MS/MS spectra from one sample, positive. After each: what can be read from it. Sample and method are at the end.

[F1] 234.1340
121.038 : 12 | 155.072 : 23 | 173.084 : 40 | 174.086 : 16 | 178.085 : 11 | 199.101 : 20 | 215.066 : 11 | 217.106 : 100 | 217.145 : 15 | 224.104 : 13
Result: Ion formula C10H20NO5+; adduct and structure open. This scan alone may not settle the call. Retention 2.7 min.

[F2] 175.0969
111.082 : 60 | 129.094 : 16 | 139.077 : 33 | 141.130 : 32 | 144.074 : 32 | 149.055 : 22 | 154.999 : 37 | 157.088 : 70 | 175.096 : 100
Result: Ion formula C8H15O4+; adduct and structure open. This scan alone may not settle the call. Retention 2.7 min.

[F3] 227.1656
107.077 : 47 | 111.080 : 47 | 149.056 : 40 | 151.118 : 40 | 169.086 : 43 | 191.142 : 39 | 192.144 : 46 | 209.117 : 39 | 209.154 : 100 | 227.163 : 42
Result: Ion formula C13H23O3+; adduct and structure open. This scan alone may not settle the call. Retention 2.7 min.

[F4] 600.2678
229.185 : 13 | 249.112 : 100 "C14H17O4+" | 249.149 : 13 "C15H21O3+" | 250.118 : 23 | 267.123 : 37 "C14H19O5+" | 267.169 : 13 | 275.082 : 12 | 339.145 : 15 "C17H23O7+" | 531.166 : 14 | 579.582 : 13
Result: Tentatively Lyoniresinol 9'-glucoside, COc1cc(C2c3c(cc(OC)c(O)c3OC)CC(CO)C2COC2OC(CO)C(O)C(O)C2O)cc(OC)c1O or a related isomer (C28H38O13, [M+NH4]+). This scan alone may not settle the call. Confidence 0.51. Retention 2.8 min.
Ranked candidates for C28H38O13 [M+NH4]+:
  Lyoniresinol 9'-glucoside, COc1cc(C2c3c(cc(OC)c(O)c3OC)CC(CO)C2COC2OC(CO)C(O)C(O)C2O)cc(OC)c1O: 51%
  COc1cc(C2c3c(cc(OC)c(OC)c3O)CC(COC3OC(CO)C(O)C(O)C3O)C2CO)cc(O)c1OC: 10%
  COc1cc(C2c3cc(OC)c(OC4OC(CO)C(O)C(O)C4O)c(OC)c3CC(CO)C2CO)cc(OC)c1O: 8%
  Lyoniresinol 9-glucoside, COc1cc(C2c3c(cc(OC)c(O)c3OC)CC(COC3OC(CO)C(O)C(O)C3O)C2CO)cc(OC)c1O: 5%
  other: 26%

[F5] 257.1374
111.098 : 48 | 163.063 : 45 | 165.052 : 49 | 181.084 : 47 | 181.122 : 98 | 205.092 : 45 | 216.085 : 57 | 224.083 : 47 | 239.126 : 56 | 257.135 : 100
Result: Mass differences fit H2O to 239.126. Retention 2.8 min.

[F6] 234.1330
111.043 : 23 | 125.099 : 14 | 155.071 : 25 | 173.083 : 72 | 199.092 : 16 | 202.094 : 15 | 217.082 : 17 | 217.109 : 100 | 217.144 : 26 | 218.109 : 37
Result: Ion formula C10H20NO5+; adduct and structure open. This scan alone may not settle the call. Retention 2.8 min.

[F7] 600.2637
97.030 : 7 | 172.058 : 8 | 187.076 : 12 | 219.099 : 11 | 245.093 : 7 | 249.112 : 100 "C14H17O4+" | 250.114 : 36 | 254.106 : 7 | 267.122 : 48 "C14H19O5+" | 425.158 : 7
Result: Ion C28H42NO13+, likely [M+NH4]+ of C28H38O13; structure open. Class: Lignan glycosides. Confidence 0.88. Retention 2.8 min.
Ranked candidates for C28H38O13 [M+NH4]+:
  Lyoniresinol 9'-glucoside, COc1cc(C2c3c(cc(OC)c(O)c3OC)CC(CO)C2COC2OC(CO)C(O)C(O)C2O)cc(OC)c1O: 30%
  other: 70%

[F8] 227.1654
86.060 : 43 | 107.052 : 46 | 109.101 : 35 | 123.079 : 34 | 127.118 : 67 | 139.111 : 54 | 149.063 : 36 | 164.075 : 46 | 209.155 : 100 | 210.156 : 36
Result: Ion formula C13H23O3+; adduct and structure open. This scan alone may not settle the call. Much of the strong signal is not assigned to this ion. Retention 2.8 min.

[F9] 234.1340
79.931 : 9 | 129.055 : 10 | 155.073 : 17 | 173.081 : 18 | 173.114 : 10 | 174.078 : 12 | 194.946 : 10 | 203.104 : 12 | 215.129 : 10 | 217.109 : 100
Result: Ion formula C10H20NO5+; adduct and structure open. Retention 2.8 min.

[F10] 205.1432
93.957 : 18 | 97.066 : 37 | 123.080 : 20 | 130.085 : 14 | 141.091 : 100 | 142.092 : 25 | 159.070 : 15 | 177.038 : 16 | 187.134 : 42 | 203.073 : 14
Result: Ion formula C10H21O4+; adduct and structure open. This scan alone may not settle the call. Retention 2.8 min.

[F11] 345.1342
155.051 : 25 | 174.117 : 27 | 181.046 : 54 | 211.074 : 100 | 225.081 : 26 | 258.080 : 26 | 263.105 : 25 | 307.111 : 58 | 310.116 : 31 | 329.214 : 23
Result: Ion formula C19H21O6+; adduct and structure open. This scan alone may not settle the call. Much of the strong signal is not assigned to this ion. Retention 2.8 min.

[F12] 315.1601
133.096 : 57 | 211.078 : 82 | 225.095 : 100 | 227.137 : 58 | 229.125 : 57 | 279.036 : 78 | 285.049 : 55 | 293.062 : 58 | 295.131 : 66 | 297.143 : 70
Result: Tentative composition C19H23O4+. This scan alone may not settle the call. Much of the strong signal is not assigned to this ion. Retention 2.8 min.

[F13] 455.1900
194.064 : 7 | 239.090 : 100 "C10H16NaO5+" | 239.138 : 8 | 240.086 : 12 | 240.129 : 10 | 241.095 : 11 | 251.122 : 7 | 284.804 : 8 | 376.662 : 7 | 424.912 : 7
Result: Tentative composition C20H32NaO10+. This scan alone may not settle the call. Confidence 0.74. Retention 2.8 min.

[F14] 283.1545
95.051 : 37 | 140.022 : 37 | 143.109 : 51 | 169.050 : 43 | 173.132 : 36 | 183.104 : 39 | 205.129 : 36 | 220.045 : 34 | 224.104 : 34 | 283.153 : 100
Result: Tentative composition C15H23O5+. Much of the strong signal is not assigned to this ion. Retention 2.9 min.

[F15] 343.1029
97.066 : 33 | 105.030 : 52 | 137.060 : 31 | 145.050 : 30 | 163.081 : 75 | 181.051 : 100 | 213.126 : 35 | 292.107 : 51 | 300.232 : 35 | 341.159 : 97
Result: Tentative composition C15H19O9+. This scan alone may not settle the call. Much of the strong signal is not assigned to this ion. Retention 2.9 min.

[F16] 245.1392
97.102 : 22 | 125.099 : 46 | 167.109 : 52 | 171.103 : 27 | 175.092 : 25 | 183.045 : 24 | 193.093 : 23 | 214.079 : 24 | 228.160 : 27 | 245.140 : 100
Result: Small ions: 97.102 C7H13+. Retention 2.9 min.

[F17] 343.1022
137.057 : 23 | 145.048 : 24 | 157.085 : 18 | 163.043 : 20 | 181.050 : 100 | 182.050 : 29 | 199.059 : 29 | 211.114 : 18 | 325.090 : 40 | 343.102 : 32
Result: Ion C15H19O9+, likely [M+H]+ of C15H18O9; structure open. Much of the strong signal is not assigned to this ion. Retention 2.9 min.

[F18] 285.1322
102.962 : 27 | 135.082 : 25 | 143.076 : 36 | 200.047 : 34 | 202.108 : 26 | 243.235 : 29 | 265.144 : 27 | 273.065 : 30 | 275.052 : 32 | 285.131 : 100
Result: Tentative composition C12H22NaO6+. This ion alone may not settle the call. Much of the strong signal is not assigned to this ion. Retention 2.9 min.

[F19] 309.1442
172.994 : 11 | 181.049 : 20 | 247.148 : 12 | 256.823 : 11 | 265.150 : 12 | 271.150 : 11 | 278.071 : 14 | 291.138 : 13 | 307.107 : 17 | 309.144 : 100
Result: Tentative composition C15H21N2O5+. This spectrum alone may not be enough to confirm it. Retention 2.9 min.

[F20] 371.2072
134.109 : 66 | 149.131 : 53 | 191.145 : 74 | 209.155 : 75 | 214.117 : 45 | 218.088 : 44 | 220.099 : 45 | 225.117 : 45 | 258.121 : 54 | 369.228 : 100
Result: Tentative composition C19H31O7+. This scan alone may not settle the call. Much of the strong signal is not assigned to this ion. Retention 2.9 min.

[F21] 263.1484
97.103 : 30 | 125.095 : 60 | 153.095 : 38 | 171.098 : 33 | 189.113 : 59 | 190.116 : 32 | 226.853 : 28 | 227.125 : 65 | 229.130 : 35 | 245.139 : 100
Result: Tentative composition C12H23O6+. This scan alone may not settle the call. Much of the strong signal is not assigned to this ion. Retention 3.0 min.

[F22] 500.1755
151.062 : 8 | 181.050 : 100 "C9H9O4+" | 181.088 : 11 "C13H11N+•" | 182.052 : 20 | 199.064 : 12 "C12H9NO2+•" | 222.090 : 9 "C15H12NO+" | 261.158 : 8 | 325.093 : 10 | 336.107 : 8 "C16H18NO7+ (loss of C6H12O5)" | 343.102 : 17 "C15H19O9+ (loss of C7H11NO3)"
Result: Tentative composition C22H30NO12+. Confidence 0.57. Retention 3.0 min.
Ranked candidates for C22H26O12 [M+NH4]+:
  4-Hydroxy-2-methoxyphenol 1-O-(6-O-syringoyl)glucoside, COc1cc(O)ccc1OC1OC(COC(=O)c2cc(OC)c(O)c(OC)c2)C(O)C(O)C1O: 29%
  COc1cc(OC2OC(COC(=O)c3cc(OC)c(O)c(OC)c3)C(O)C(O)C2O)ccc1O: 6%
  COc1ccc(OC2OC(COC(=O)c3cc(OC)c(O)c(OC)c3)C(O)C(O)C2O)c(O)c1: 4%
  other: 61%

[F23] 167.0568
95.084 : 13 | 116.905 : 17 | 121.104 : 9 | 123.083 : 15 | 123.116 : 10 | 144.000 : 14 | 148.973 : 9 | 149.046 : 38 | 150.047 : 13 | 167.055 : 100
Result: Mass differences fit H2O to 149.046. Retention 3.0 min.

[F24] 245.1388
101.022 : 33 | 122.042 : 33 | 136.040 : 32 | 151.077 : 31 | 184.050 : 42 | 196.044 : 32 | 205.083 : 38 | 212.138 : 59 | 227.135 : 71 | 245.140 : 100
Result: No confident match or formula. Retention 3.0 min.

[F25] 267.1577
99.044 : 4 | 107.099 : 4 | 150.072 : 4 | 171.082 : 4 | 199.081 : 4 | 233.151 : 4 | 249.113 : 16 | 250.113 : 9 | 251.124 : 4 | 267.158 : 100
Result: Small ions: 99.044 C5H7O2+. Retention 3.0 min.

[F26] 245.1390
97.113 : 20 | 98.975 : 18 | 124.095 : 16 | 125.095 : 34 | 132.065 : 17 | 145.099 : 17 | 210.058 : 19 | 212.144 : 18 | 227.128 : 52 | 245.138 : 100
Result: Tentative composition C12H21O5+. Much of the strong signal is not assigned to this ion. Retention 3.0 min.

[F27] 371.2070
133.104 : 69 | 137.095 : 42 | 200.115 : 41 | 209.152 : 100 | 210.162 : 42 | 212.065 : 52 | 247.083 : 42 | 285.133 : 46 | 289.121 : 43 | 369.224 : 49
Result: Tentative composition C19H31O7+. Much of the strong signal is not assigned to this ion. Retention 3.0 min.

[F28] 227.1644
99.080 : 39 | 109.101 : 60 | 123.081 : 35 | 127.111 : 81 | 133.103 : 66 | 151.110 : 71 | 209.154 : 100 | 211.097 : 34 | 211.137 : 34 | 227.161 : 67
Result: Mass differences fit H2O to 209.154. Small ions: 109.101 C8H13+. Retention 3.0 min.

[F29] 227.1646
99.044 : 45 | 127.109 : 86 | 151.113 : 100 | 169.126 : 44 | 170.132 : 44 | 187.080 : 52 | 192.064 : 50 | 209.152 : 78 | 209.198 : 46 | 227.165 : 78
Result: Tentative composition C13H23O3+. Much of the strong signal is not assigned to this ion. Retention 3.0 min.

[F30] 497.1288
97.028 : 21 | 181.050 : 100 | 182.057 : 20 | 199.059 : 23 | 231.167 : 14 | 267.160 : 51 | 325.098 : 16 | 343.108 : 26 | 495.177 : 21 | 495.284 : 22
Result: Tentative composition C22H25O13+. Retention 3.0 min.

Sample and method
Source: Homo sapiens
Acquired on: maXis
Extract: ethanol-water (1:1)
Method: C18 reverse phase, ESI positive, maXis
Material: skin swab
Clinical group: healthy
Title: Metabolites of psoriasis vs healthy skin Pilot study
